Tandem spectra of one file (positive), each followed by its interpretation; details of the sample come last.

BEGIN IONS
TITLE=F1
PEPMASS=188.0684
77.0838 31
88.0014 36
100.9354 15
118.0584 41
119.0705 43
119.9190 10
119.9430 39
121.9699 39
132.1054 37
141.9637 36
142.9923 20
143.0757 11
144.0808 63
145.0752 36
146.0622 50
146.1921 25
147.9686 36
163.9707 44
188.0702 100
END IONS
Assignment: Ion formula C9H11NNaO2+; adduct and structure open. This ion alone may not settle the call. Some main peaks are unassigned, so the spectrum may be mixed. Retention 0.8 min.

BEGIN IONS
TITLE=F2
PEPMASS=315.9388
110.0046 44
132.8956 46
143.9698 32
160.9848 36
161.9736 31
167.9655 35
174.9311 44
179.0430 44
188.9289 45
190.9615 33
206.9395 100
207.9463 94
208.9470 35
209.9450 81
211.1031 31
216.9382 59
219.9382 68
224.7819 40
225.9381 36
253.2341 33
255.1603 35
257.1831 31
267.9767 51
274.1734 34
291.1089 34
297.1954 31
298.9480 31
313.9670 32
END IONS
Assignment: Likely inorganic or metal-containing ion. Confidence 0.65. Retention 4.5 min.

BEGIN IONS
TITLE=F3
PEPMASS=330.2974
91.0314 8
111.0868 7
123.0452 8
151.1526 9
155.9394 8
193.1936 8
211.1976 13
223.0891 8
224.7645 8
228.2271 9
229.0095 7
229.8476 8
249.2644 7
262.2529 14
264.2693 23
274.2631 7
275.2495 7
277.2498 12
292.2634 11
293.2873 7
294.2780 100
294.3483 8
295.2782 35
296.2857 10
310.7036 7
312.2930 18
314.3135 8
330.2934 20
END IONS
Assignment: Tentative composition C19H40NO3+. This scan alone may not settle the call. Confidence 0.68. Retention 5.3 min.
Peaks:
262.2529 = C18H32N+ (loss of CH8O3)
264.2693 = C18H34N+ (loss of CH6O3)
294.2780 = C19H36NO+ (loss of 2 H2O)

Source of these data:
Sample origin: Homo sapiens
Mass spectrometer: maXis
Preparation in this study: Skin swabs extracted in 50% ethanol, analysed by LC-MS/MS on a Bruker maXis qTOF.
Run details: time: day 2; material: facial skin swab
Data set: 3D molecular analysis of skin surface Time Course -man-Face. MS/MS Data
